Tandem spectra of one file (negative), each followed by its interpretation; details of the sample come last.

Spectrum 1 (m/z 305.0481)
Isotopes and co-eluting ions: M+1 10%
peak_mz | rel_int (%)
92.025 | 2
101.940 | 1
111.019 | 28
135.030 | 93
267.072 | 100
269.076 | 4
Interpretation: Likely Inosine, O=c1nc[nH]c2c1ncn2C1OC(CO)C(O)C1O (C10H12N4O5, [M+Cl]-). What was isolated is the M+2 isotope of that ion. Retention time: 4.1 min. CE 35.

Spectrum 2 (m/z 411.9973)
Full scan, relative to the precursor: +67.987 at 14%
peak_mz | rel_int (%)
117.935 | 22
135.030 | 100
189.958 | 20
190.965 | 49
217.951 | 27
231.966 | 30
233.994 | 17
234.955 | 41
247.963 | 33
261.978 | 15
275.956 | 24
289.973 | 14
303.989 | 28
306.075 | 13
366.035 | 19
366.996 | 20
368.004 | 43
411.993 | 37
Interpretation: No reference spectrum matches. No confident formula. Neutral losses: CO2 to 368.004. Retention time: 4.1 min. CE 35.

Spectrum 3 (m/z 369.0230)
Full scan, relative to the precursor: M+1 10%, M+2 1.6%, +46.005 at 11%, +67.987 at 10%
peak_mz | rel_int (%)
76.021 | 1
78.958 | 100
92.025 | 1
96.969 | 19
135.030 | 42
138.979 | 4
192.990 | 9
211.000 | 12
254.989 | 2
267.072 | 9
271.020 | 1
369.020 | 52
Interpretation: Likely Inosine-5'-monophosphate, O=c1nc[nH]c2c1ncn2C1OC(COP(=O)(O)O)C(O)C1O (C10H13N4O8P, [M+Na-2H]-). Another ion of the same compound would help confirm this. Retention time: 4.1 min. CE 35.
Annotated peaks: 78.958 O3P- metaphosphate; 96.969 H2O4P- dihydrogen phosphate; 138.979 C2H4O5P-; 211.000 C5H8O7P- from *C1OC(COP(=O)(O)O)C(O)C1O; 267.072 C10H11N4O5- from *OCC1OC(n2cnc3c(=O)nc[nH]c32)C(O)C1O; 369.020 precursor

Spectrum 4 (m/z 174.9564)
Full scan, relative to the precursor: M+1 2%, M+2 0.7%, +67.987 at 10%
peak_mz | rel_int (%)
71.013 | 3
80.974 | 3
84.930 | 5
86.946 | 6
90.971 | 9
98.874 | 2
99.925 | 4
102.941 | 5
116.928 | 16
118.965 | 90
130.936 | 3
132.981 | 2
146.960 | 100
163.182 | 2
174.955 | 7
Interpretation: Reads as calcium adduct ion (CaC3H3O6-). Retention time: 4.1 min. CE 35.

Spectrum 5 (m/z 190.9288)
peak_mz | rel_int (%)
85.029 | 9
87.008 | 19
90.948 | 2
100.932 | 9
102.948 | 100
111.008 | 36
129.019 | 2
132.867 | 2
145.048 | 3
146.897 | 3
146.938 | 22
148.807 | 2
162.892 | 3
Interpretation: Reads as inorganic or metal-containing ion. The spectrum may be mixed. Retention time: 4.1 min. CE 35.

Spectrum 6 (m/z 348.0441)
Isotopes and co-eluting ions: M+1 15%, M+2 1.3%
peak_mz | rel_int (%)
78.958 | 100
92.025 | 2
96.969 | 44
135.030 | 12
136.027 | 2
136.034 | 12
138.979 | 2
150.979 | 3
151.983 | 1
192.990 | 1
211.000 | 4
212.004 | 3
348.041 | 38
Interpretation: Likely Inosine-5'-monophosphate, O=c1nc[nH]c2c1ncn2C1OC(COP(=O)(O)O)C(O)C1O (C10H13N4O8P, [M-H]-). What was isolated is the M+1 isotope of that ion. Retention time: 4.1 min. CE 35.

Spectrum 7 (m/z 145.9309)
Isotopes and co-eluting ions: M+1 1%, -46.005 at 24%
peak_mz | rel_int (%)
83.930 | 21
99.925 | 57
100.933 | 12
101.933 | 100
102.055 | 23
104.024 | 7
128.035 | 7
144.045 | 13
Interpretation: Reads as inorganic or metal-containing ion. Retention time: 4.1 min. CE 35.

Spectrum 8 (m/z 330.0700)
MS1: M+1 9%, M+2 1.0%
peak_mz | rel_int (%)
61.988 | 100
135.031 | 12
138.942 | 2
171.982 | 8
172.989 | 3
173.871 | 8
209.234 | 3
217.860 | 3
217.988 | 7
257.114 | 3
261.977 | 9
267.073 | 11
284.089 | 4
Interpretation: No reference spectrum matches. No confident formula. Retention time: 4.1 min. CE 35.

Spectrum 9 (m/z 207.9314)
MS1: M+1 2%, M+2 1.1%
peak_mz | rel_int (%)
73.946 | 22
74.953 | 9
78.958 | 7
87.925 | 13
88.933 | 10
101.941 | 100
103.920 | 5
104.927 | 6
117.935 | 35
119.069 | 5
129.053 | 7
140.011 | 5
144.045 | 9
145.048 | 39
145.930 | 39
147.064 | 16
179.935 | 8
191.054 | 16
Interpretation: Reads as inorganic or metal-containing ion. Retention time: 4.1 min. CE 35.

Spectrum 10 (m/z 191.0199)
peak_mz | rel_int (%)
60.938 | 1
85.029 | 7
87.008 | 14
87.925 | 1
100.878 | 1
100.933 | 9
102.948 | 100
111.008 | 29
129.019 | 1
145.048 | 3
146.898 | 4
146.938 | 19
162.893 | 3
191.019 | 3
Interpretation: Composition C6H7O7-; not identified further. Some main peaks are unassigned, so the spectrum may be mixed. The spectrum may be mixed. Retention time: 4.1 min. CE 35.

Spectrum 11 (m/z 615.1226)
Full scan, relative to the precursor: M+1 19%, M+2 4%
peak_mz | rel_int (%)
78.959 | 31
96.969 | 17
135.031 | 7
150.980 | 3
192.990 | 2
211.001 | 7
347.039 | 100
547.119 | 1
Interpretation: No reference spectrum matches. No confident formula. Retention time: 4.1 min. CE 35.

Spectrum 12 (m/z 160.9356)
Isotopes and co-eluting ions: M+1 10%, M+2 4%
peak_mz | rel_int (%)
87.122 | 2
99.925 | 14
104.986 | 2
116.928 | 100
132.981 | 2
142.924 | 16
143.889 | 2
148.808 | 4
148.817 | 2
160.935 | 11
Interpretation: Reads as inorganic or metal-containing ion. Retention time: 4.1 min. CE 35.

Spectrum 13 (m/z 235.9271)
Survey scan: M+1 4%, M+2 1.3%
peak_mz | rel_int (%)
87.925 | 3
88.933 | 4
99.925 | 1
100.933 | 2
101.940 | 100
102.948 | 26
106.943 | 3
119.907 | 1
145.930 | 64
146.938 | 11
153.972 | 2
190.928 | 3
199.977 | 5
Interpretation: Reads as inorganic or metal-containing ion. Retention time: 4.1 min. CE 35.

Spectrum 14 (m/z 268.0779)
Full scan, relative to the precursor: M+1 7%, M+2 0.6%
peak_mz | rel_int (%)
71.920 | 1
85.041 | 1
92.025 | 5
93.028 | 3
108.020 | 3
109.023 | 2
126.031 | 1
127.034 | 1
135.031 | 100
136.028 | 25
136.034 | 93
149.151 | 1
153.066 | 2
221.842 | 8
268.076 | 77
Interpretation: Ion C10H11N4O5-, likely [M-H]- of C10H12N4O5; structure open. What was isolated is the M+1 isotope of that ion. Retention time: 4.1 min. CE 35.

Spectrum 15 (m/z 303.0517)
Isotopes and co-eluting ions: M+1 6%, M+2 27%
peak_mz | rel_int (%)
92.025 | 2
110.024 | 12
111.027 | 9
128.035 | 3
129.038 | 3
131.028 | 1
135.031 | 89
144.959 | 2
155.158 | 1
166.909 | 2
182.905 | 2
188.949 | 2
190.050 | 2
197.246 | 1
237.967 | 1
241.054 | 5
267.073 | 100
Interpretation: Likely Inosine, O=c1nc[nH]c2c1ncn2C1OC(CO)C(O)C1O (C10H12N4O5, [M+Cl]-). Retention time: 4.2 min. CE 35.
Ranked candidates for C10H12N4O5 [M+Cl]-: 0.77 Inosine, O=c1nc[nH]c2c1ncn2C1OC(CO)C(O)C1O; 0.23 none of these
Annotated peaks: 110.024 C5H4NO2-; 135.031 C5H3N4O- from *n1cnc2c(=O)nc[nH]c21; 267.073 C10H11N4O5- loss of HCl

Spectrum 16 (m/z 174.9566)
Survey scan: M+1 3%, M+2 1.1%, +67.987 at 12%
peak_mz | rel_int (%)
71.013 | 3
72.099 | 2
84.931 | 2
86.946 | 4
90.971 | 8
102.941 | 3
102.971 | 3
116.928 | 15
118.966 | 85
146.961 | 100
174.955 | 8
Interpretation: Reads as calcium adduct ion (CaC3H3O6-). Retention time: 4.2 min. CE 35.

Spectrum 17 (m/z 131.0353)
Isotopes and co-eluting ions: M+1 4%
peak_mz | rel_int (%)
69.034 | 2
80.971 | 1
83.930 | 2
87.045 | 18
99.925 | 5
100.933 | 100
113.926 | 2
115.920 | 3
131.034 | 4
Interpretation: Composition C5H7O4-; not identified further. This scan alone may not settle the call. Some main peaks are unassigned, so the spectrum may be mixed. Retention time: 4.2 min. CE 35.

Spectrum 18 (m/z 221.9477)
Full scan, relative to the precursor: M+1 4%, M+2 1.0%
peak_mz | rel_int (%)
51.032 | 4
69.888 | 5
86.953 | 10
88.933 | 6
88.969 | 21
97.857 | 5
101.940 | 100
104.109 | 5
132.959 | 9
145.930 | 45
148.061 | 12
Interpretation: Reads as inorganic or metal-containing ion. Retention time: 4.2 min. CE 35.

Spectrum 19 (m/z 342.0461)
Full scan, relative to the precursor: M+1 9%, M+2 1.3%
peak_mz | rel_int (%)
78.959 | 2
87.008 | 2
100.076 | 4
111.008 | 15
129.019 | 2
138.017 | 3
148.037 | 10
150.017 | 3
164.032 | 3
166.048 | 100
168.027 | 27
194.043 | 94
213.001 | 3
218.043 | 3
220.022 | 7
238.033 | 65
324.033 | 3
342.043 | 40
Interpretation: Ion C11H13NNaO10-, likely [M+Na-2H]- of C11H15NO10; structure open. Another ion of the same compound would help confirm this. Retention time: 4.2 min. CE 35.
Annotated peaks: 111.008 C5H3O3-; 148.037 C6H7NNaO2-; 166.048 C6H9NNaO3-; 168.027 C5H7NNaO4-; 194.043 C7H9NNaO4-; 220.022 C8H7NNaO5-; 238.033 C8H9NNaO6-; 342.043 precursor

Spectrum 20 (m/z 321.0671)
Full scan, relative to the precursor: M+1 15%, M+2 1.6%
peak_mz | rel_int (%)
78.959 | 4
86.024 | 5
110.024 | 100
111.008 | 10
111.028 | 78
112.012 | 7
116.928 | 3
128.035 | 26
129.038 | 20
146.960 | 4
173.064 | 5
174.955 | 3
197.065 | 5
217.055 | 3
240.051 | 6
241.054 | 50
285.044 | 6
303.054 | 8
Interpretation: Tentative composition C11H14NO10-. What was isolated is the M+1 isotope of that ion. Retention time: 4.2 min. CE 35.

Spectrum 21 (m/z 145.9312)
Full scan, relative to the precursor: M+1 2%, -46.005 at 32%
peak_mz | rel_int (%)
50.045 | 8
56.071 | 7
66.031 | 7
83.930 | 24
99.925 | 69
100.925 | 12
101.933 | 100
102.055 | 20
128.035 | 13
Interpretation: Reads as inorganic or metal-containing ion. Retention time: 4.2 min. CE 35.

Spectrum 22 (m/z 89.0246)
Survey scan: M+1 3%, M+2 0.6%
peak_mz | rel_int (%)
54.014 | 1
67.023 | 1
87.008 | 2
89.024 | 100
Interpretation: Ion C3H5O3-, likely [M-H]- of C3H6O3; structure open. Retention time: 4.2 min. CE 35.

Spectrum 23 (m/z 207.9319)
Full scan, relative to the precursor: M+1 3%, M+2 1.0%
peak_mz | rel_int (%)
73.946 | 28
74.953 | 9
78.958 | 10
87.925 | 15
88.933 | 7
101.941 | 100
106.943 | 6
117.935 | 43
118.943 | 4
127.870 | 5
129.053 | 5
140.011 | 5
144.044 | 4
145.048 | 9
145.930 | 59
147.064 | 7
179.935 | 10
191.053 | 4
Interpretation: Reads as inorganic or metal-containing ion. Retention time: 4.2 min. CE 35.

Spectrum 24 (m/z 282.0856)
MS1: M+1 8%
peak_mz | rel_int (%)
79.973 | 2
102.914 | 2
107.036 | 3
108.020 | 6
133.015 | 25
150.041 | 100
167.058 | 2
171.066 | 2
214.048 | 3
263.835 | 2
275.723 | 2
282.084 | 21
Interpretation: Likely Guanosine, Nc1nc2c(ncn2C2OC(CO)C(O)C2O)c(=O)[nH]1 (C10H13N5O5, [M-H]-). Retention time: 4.2 min. CE 35.
Ranked candidates for C10H13N5O5 [M-H]-: 0.82 Guanosine, Nc1nc2c(ncn2C2OC(CO)C(O)C2O)c(=O)[nH]1; 0.18 none of these
Annotated peaks: 108.020 C4H2N3O-; 150.041 C5H4N5O- from *n1cnc2c(=O)[nH]c(N)nc21; 282.084 precursor

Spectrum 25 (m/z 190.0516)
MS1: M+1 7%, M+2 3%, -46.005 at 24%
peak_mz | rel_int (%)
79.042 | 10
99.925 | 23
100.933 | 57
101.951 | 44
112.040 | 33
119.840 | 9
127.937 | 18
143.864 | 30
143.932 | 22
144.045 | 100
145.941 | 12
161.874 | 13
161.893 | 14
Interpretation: Composition C10H8NO3-; not identified further. Some main peaks are unassigned, so the spectrum may be mixed. Retention time: 4.2 min. CE 35.

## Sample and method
Sample origin: Homo sapiens
Acquired on: Thermo Fusion Tribrid Orbitrap
Preparation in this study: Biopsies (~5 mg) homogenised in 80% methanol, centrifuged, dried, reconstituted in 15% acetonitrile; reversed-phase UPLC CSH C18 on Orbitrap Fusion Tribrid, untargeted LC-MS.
Sample: material: colon biopsy; clinical group: non-IBD control; treatment: none (non-IBD control); sample source: Biopsy; factor: Control
Dataset: Assessment of the effects of Faecal microbiota transplantation with anti-inflammatory diet (FMT-AID) on mucosal metabolome in patients with ulcerative colitis.
